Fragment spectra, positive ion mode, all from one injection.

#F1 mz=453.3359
peaks = {95.0856: (326, "C7H11+"), 107.0855: (274, "C8H11+"), 109.1013: (282, "C8H13+"), 119.0856: (213, "C9H11+"), 121.1012: 232, 133.1012: 212, 135.0803: (195, "C9H11O+"), 159.1169: 215, 201.1637: (199, "C15H21+"), 435.2888: 999}
Result: The ion is C30H45O3+. Estimated probability 1.00. Observed at 322 s.
Structure candidates, most likely first: enoxolone, CC1(C(=O)O)CCC2(C)CCC3(C)C(=CC(=O)C4C5(C)CCC(O)C(C)(C)C5CCC43C)C2C1 as [M+H-H2O]+ 0.20; C=C(C)C1CCC2(C(=O)O)CCC3(C)C(CCC4C5(C)CCC(=O)C(C)(C)C5C(O)CC43C)C12 as [M+H-H2O]+ 0.04; lucialdehyde B, CC(C=O)=CCCC(C)C1CCC2(C)C3=C(CCC12C)C1(C)CCC(=O)C(C)(C)C1CC3=O as [M+H]+ 0.04; 11-Keto-beta-boswellic acid, CC1CCC2(C)CCC3(C)C(=CC(=O)C4C5(C)CCC(O)C(C)(C(=O)O)C5CCC43C)C2C1C as [M+H-H2O]+ 0.04; other 0.68

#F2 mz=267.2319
peaks = {69.0702: (694, "C5H9+"), 81.0701: (631, "C6H9+"), 83.0857: (576, "C6H11+"), 95.0856: (773, "C7H11+"), 97.1012: (645, "C7H13+"), 109.1012: (420, "C8H13+"), 121.1012: 616, 135.1168: 584, 217.1953: (999, "C16H25+"), 235.2057: (665, "C16H27O+")}
Result: The ion is C17H31O2+. Estimated probability 1.00. Observed at 323 s.

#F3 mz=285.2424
peaks = {69.0702: (997, "C5H9+"), 81.0701: (869, "C6H9+"), 83.0857: (740, "C6H11+"), 95.0856: (999, "C7H11+"), 97.1013: (809, "C7H13+"), 109.1013: (505, "C8H13+"), 121.1012: 670, 135.1169: 661, 217.1953: (664, "C16H25+"), 235.2059: (509, "C16H27O+")}
Result: The ion is C17H33O3+. Likely class: Fatty Acyls. Estimated probability 1.00. Observed at 323 s.

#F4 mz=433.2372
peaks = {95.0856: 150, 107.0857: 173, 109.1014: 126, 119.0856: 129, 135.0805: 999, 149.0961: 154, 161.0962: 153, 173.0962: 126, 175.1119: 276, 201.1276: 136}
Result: Candidate ion formulas, none certain: C28H33O4+ (100% of fragment height). Under C28H33O4+: fragment formulas: 201.1276 C14H17O+, 175.1119 C12H15O+, 173.0962 C12H13O+, 161.0962 C11H13O+, 149.0961 C10H13O+, 135.0805 C9H11O+, 119.0856 C9H11+, 109.1014 C8H13+, 107.0857 C8H11+, 95.0856 C7H11+. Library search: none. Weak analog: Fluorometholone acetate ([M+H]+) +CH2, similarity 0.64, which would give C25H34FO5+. Observed at 324 s.

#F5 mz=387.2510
peaks = {81.0701: (90, "C6H9+"), 93.0700: (73, "C7H9+"), 95.0856: (136, "C7H11+"), 107.0855: (86, "C8H11+"), 109.1013: (70, "C8H13+"), 121.1012: 101, 159.1170: 79, 165.0549: (115, "C9H9O3+"), 369.2402: (175, "C22H34NaO3+"), 387.2522: (999, "C22H36NaO4+ (precursor)")}
Result: Ion formula probably C22H36NaO4+. Estimated probability 0.78. Observed at 325 s.

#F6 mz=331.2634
peaks = {95.0856: (509, "C7H11+"), 107.0856: (346, "C8H11+"), 109.1012: (374, "C8H13+"), 119.0856: (274, "C9H11+"), 121.1012: 406, 133.1012: 278, 135.1168: 303, 147.1168: 286, 313.1780: 426, 331.2637: (999, "C22H35O2+ (precursor)")}
Result: Tentatively the lipid FA 22:4;O (C22H36O3, [M+H-H2O]+). Estimated probability 0.79. Observed at 330 s.

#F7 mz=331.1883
peaks = {81.0701: (182, "C6H9+"), 95.0856: (267, "C7H11+"), 107.0856: (180, "C8H11+"), 109.1013: (186, "C8H13+"), 121.1012: 257, 133.1012: 160, 135.1168: 161, 147.1170: 181, 313.1785: (295, "C18H26NaO3+"), 331.1887: (999, "C18H28NaO4+ (precursor)")}
Result: Ion formula probably C18H28NaO4+. Estimated probability 0.55. Observed at 330 s.

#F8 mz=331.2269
peaks = {81.0701: (436, "C6H9+"), 95.0856: (623, "C7H11+"), 107.0856: (476, "C8H11+"), 109.1012: (491, "C8H13+"), 121.1012: 622, 135.1167: 430, 139.0390: (584, "C7H7O3+"), 147.1168: 519, 313.1792: 792, 331.2270: (999, "C21H31O3+ (precursor)")}
Result: C21H31O3+; most likely C21H30O3 as [M+H]+. No structure assigned. Estimated probability 0.70. Observed at 331 s.

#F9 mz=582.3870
peaks = {72.0811: (999, "C4H10N+"), 86.0965: (465, "C5H12N+"), 161.0918: (122, "C6H13N2O3+"), 185.1289: (97, "C9H17N2O2+"), 210.1485: (159, "C12H20NO2+"), 228.1602: (111, "C12H22NO3+"), 309.2184: (114, "C17H29N2O3+"), 327.2279: (289, "C17H31N2O4+"), 440.3123: (137, "C23H42N3O5+"), 511.3491: (98, "C26H47N4O6+")}
Result: Ion formula probably C29H52N5O7+. Estimated probability 0.75. Observed at 331 s.

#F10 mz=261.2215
peaks = {93.0699: (148, "C7H9+"), 121.1012: 206, 131.0855: (231, "C10H11+"), 145.1012: 187, 149.0961: (217, "C10H13O+"), 159.1169: 175, 173.1326: 188, 215.1796: (152, "C16H23+"), 243.2108: (729, "C18H27+"), 261.2214: (999, "C18H29O+ (precursor)")}
Result: Tentatively the lipid FA 18:3 (C18H30O2, [M+H-H2O]+). Estimated probability 0.53. Observed at 333 s.

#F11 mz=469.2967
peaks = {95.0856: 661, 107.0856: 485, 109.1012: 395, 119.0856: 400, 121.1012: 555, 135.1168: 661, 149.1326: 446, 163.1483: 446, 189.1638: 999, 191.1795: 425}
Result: Small ions: 163.1483 C12H19+, 149.1326 C11H17+, 119.0856 C9H11+, 109.1012 C8H13+, 107.0856 C8H11+, 95.0856 C7H11+. Candidate ion formulas, none certain: C30H37N4O+ (92% of fragment height). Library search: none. Observed at 335 s.

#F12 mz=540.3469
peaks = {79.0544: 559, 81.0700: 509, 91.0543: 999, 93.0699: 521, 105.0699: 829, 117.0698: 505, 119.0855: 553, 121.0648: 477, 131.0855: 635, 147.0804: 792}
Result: Candidate ion formulas, none certain: C36H46NO3+ (100% of fragment height); C28H50N3O5S+ (100% of fragment height). Under C36H46NO3+: fragments: 147.0804 C10H11O+, 131.0855 C10H11+, 121.0648 C8H9O+, 119.0855 C9H11+, 117.0698 C9H9+, 105.0699 C8H9+, 93.0699 C7H9+, 91.0543 C7H7+, 81.0700 C6H9+, 79.0544 C6H7+. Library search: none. Observed at 337 s.

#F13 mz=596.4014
peaks = {72.0811: (999, "C4H10N+"), 86.0965: (555, "C5H12N+"), 167.1430: (89, "C11H19O+"), 185.1287: (121, "C9H17N2O2+"), 196.1696: (101, "C12H22NO+"), 224.1646: (204, "C13H22NO2+"), 242.1751: (212, "C13H24NO3+"), 323.2326: (211, "C18H31N2O3+"), 341.2438: (252, "C18H33N2O4+"), 454.3270: (136, "C24H44N3O5+")}
Result: C30H54N5O7+; most likely C30H53N5O7 as [M+H]+. No structure assigned. A better scan would help confirm this. Estimated probability 0.76. Observed at 342 s.
Structure candidates for C30H53N5O7 [M+H]+, most likely first: Isariin B, CCCCCCC1CC(=O)NCC(=O)NC(C(C)C)C(=O)NC(CC(C)C)C(=O)NC(C)C(=O)NC(C(C)C)C(=O)O1 0.21; CCCCC(C)C1CC(=O)NCC(=O)NC(C(C)C)C(=O)NC(CC(C)C)C(=O)NC(C)C(=O)NC(C(C)C)C(=O)O1 0.13; other 0.66

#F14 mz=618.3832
peaks = {264.1556: (49, "C10H22N3O5+"), 317.2193: 148, 363.2279: (130, "C20H31N2O4+"), 407.1897: (47, "C17H28N4NaO6+"), 430.3043: (127, "C23H41N3NaO3+"), 476.3100: (235, "C24H43N3NaO5+"), 478.2249: 48, 501.3400: (49, "C26H46N4NaO4+"), 547.3466: (258, "C27H48N4NaO6+"), 618.3823: (999, "C30H53N5NaO7+ (precursor)")}
Result: Ion formula probably C30H53N5NaO7+. Estimated probability 0.65. Observed at 342 s.
Structure candidates for C30H53N5O7 [M+Na]+, most likely first: Isariin B, CCCCCCC1CC(=O)NCC(=O)NC(C(C)C)C(=O)NC(CC(C)C)C(=O)NC(C)C(=O)NC(C(C)C)C(=O)O1 0.13; CCCCC(C)C1CC(=O)NCC(=O)NC(C(C)C)C(=O)NC(CC(C)C)C(=O)NC(C)C(=O)NC(C(C)C)C(=O)O1 0.13; emericellamide C, CCCCCCCC1OC(=O)C(C)NC(=O)C(C)NC(=O)C(CC(C)C)NC(=O)C(C(C)C)NC(=O)CNC(=O)C1C 0.07; emericellamide D, CCCCCCC(C)C1CC(=O)NCC(=O)NC(C(C)C)C(=O)NC(CC(C)C)C(=O)NC(C)C(=O)NC(C)C(=O)O1 0.07; other 0.60

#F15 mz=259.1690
peaks = {145.1012: 91, 157.1013: (81, "C12H13+"), 159.1169: 81, 161.1326: 89, 171.1167: (89, "C13H15+"), 185.1324: (78, "C14H17+"), 213.1635: (85, "C16H21+"), 241.1586: (103, "C17H21O+"), 241.1951: 131, 259.1683: (999, "C17H23O2+ (precursor)")}
Result: The ion is C17H23O2+. Estimated probability 0.99. Observed at 346 s.

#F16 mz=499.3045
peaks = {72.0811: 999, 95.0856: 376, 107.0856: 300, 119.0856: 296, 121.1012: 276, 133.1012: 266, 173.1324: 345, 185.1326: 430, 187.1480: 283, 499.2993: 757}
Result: Small ions: 119.0856 C9H11+, 107.0856 C8H11+, 95.0856 C7H11+, 72.0811 C4H10N+. Formula: undetermined. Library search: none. Observed at 346 s.

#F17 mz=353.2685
peaks = {67.0546: (537, "C5H7+"), 81.0701: (861, "C6H9+"), 93.0699: (582, "C7H9+"), 95.0856: (788, "C7H11+"), 107.0856: (570, "C8H11+"), 121.1012: 528, 135.1168: 404, 149.1326: (396, "C11H17+"), 243.2108: (429, "C18H27+"), 261.2214: (999, "C18H29O+")}
Result: Tentatively the lipid MG 18:3 (C21H36O4, [M+H]+). Estimated probability 0.57. Observed at 356 s.

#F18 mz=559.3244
peaks = {57.0704: (426, "C4H9+"), 71.0859: (414, "C5H11+"), 75.0443: (982, "C3H7O2+"), 81.0337: (341, "C5H5O+"), 85.1013: (300, "C6H13+"), 98.9842: (999, "H4O4P+"), 109.0285: (693, "C6H5O2+"), 127.0390: (172, "C6H7O3+"), 163.0602: (253, "C6H11O5+"), 261.0371: (813, "C6H14O9P+")}
Result: Tentatively the lipid LPI O-16:0 (C25H51O11P, [M+H]+). Estimated probability 0.67. Observed at 358 s.

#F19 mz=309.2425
peaks = {69.0702: (999, "C5H9+"), 81.0700: (978, "C6H9+"), 93.0699: (534, "C7H9+"), 95.0855: (630, "C7H11+"), 107.0855: (519, "C8H11+"), 121.1011: 570, 125.0961: (666, "C8H13O+"), 135.1167: 644, 147.1168: 435, 277.2162: (767, "C18H29O2+")}
Result: Tentatively the lipid FA 18:3;O methyl ester (C19H32O3, [M+H]+). Estimated probability 0.62. Observed at 360 s.

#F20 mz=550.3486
peaks = {86.0965: (176, "C5H12N+"), 96.0444: (171, "C5H6NO+"), 122.0600: (964, "C7H8NO+"), 150.0550: (999, "C8H8NO2+"), 157.1336: (93, "C8H17N2O+"), 167.0815: (87, "C8H11N2O2+"), 235.1445: (673, "C13H19N2O2+"), 263.1390: (89, "C14H19N2O3+"), 270.2063: (144, "C15H28NO3+"), 281.1496: (158, "C14H21N2O4+")}
Result: Ion formula probably C29H48N3O7+. Estimated probability 0.80. Observed at 360 s.

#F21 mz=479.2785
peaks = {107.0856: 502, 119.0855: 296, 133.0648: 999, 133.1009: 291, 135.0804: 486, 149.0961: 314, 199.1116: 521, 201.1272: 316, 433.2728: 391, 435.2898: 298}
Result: Neutral losses: CO2 to 435.2898, CH2O2 to 433.2728. Candidate ion formulas, none certain: C30H39O5+ (100% of fragment height); C22H43N2O7S+ (100% of fragment height). Under C30H39O5+: main product ions: 435.2898 C29H39O3+, 433.2728 C29H37O3+, 201.1272 C14H17O+, 199.1116 C14H15O+, 149.0961 C10H13O+, 135.0804 C9H11O+, 133.0648 C9H9O+, 119.0855 C9H11+, 107.0856 C8H11+. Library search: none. Observed at 360 s.

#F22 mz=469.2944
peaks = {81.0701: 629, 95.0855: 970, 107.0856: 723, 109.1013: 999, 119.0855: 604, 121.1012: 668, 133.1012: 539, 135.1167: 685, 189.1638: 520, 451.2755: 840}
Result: Small ions: 119.0855 C9H11+, 109.1013 C8H13+, 107.0856 C8H11+, 95.0855 C7H11+, 81.0701 C6H9+. Formula: undetermined. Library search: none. Observed at 361 s.

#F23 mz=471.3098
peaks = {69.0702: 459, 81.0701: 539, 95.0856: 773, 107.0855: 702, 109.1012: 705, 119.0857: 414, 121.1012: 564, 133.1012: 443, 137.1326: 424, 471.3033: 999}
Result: Candidate ion formulas, none certain: C29H43O5+ (100% of fragment height). Under C29H43O5+: peaks explained: 137.1326 C10H17+, 119.0857 C9H11+, 109.1012 C8H13+, 107.0855 C8H11+, 95.0856 C7H11+, 81.0701 C6H9+, 69.0702 C5H9+. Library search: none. Observed at 362 s.

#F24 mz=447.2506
peaks = {55.0548: (215, "C4H7+"), 57.0340: (277, "C3H5O+"), 69.0702: (428, "C5H9+"), 83.0856: (463, "C6H11+"), 97.1012: (327, "C7H13+"), 98.9841: (437, "H4O4P+"), 136.9998: (999, "C3H6O4P+"), 155.0103: (917, "C3H8O5P+"), 311.2580: (701, "C19H35O3+"), 447.2491: (676, "C22H40O7P+ (precursor)")}
Result: Ion formula probably C22H40O7P+. Another ion of the same compound would help confirm this. Estimated probability 0.51. Observed at 367 s.

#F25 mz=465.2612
peaks = {57.0704: (109, "C4H9+"), 69.0702: (177, "C5H9+"), 81.0701: (103, "C6H9+"), 83.0857: (235, "C6H11+"), 95.0856: (99, "C7H11+"), 97.1012: (172, "C7H13+"), 98.9842: (160, "H4O4P+"), 121.1012: 114, 155.0104: (420, "C3H8O5P+"), 311.2581: (999, "C19H35O3+")}
Result: Ion formula probably C22H42O8P+. Estimated probability 0.81. Observed at 367 s.

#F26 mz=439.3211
peaks = {69.0703: (552, "C5H9+"), 81.0701: (763, "C6H9+"), 95.0855: (999, "C7H11+"), 107.0855: (643, "C8H11+"), 109.1012: (752, "C8H13+"), 121.1012: 563, 135.1168: 566, 147.1168: 477, 161.1075: 920, 439.3188: (846, "C29H43O3+ (precursor)")}
Result: Ion formula probably C29H43O3+. Estimated probability 0.79. Observed at 372 s.

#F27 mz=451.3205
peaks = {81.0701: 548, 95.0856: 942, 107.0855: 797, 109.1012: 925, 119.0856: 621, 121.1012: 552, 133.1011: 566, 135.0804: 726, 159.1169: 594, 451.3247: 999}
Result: Small ions: 135.0804 C9H11O+, 119.0856 C9H11+, 109.1012 C8H13+, 107.0855 C8H11+, 95.0856 C7H11+, 81.0701 C6H9+. Formula: undetermined. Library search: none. Observed at 373 s.

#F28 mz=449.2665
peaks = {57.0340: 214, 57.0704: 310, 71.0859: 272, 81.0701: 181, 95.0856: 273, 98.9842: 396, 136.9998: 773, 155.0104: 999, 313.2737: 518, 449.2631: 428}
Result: Ion formula probably C21H41N2O6S+. Another ion of the same compound would help confirm this. Observed at 374 s.

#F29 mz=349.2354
peaks = {69.0702: (60, "C5H9+"), 81.0699: (40, "C6H9+"), 95.0855: (41, "C7H11+"), 107.0857: (28, "C8H11+"), 109.0648: (33, "C7H9O+"), 123.0804: (107, "C8H11O+"), 179.1430: (514, "C12H19O+"), 293.2114: (63, "C18H29O3+"), 331.2636: 37, 349.2350: (999, "C19H34NaO4+ (precursor)")}
Result: Ion formula probably C19H34NaO4+. Estimated probability 0.52. Observed at 375 s.

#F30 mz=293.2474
peaks = {67.0546: (602, "C5H7+"), 81.0701: (999, "C6H9+"), 93.0699: (461, "C7H9+"), 95.0856: (823, "C7H11+"), 107.0855: (470, "C8H11+"), 109.1013: (541, "C8H13+"), 121.1012: 494, 149.0962: (577, "C10H13O+"), 179.1431: (548, "C12H19O+"), 275.2007: 451}
Result: Tentatively the lipid FA 18:3 methyl ester (C19H32O2, [M+H]+). Estimated probability 0.56. Observed at 377 s.

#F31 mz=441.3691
peaks = {69.0703: (203, "C5H9+"), 70.0655: (292, "C4H8N+"), 81.0701: (170, "C6H9+"), 83.0857: (215, "C6H11+"), 95.0856: (249, "C7H11+"), 107.0856: (152, "C8H11+"), 109.1012: (157, "C8H13+"), 115.0866: (999, "C5H11N2O+"), 121.1012: 145, 137.1325: (127, "C10H17+")}
Result: C25H49N2O4+; most likely C25H48N2O4 as [M+H]+. No structure assigned. Likely class: Carboxylic acids and derivatives. A better scan would help confirm this. Estimated probability 0.87. Observed at 378 s.

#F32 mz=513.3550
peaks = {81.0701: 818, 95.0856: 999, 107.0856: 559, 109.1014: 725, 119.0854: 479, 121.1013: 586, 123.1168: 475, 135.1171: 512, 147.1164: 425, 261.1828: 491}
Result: Small ions: 119.0854 C9H11+, 109.1014 C8H13+, 107.0856 C8H11+, 95.0856 C7H11+, 81.0701 C6H9+. Formula: undetermined. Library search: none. Observed at 380 s.

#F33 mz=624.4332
peaks = {72.0811: (999, "C4H10N+"), 86.0966: (450, "C5H12N+"), 112.0757: (125, "C6H10NO+"), 161.0921: (111, "C6H13N2O3+"), 185.1287: (95, "C9H17N2O2+"), 224.2012: (86, "C14H26NO+"), 252.1958: (119, "C15H26NO2+"), 323.2690: (75, "C19H35N2O2+"), 351.2644: (195, "C20H35N2O3+"), 369.2749: (92, "C20H37N2O4+")}
Result: C32H58N5O7+; most likely C32H57N5O7 as [M+H]+. No structure assigned. A better scan would help confirm this. Estimated probability 0.87. Observed at 381 s.
Structure candidates for C32H57N5O7 [M+H]+, most likely first: Chrysogeamide B, CCCCCCC(C)C1CC(=O)NCC(=O)NC(C(C)C)C(=O)NC(CC(C)C)C(=O)NC(C)C(=O)NC(C(C)C)C(=O)O1 0.20; CCCCCCCCC1CC(=O)NCC(=O)NC(C(C)C)C(=O)NC(CC(C)C)C(=O)NC(C)C(=O)NC(C(C)C)C(=O)O1 (in silico) 0.08; other 0.72

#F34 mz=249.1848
peaks = {57.0704: (182, "C4H9+"), 81.0701: (56, "C6H9+"), 93.0700: (77, "C7H9+"), 95.0856: (80, "C7H11+"), 107.0855: (59, "C8H11+"), 121.1013: 109, 133.1013: 59, 137.0598: (103, "C8H9O2+"), 193.1223: (649, "C12H17O2+"), 249.1852: (999, "C16H25O2+ (precursor)")}
Result: [M+H]+ of C16H24O2; best candidate, uncertain: 3',5'-Bis(tert-butyl)-4'-hydroxyacetophenone, CC(=O)c1cc(C(C)(C)C)c(O)c(C(C)(C)C)c1. Estimated probability 0.55. Observed at 382 s.
Structure candidates for C16H24O2 [M+H]+, most likely first: 3',5'-Bis(tert-butyl)-4'-hydroxyacetophenone, CC(=O)c1cc(C(C)(C)C)c(O)c(C(C)(C)C)c1 0.55; other 0.45

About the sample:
Source given for the study: environmental samples
Instrument: Q Exactive
Sample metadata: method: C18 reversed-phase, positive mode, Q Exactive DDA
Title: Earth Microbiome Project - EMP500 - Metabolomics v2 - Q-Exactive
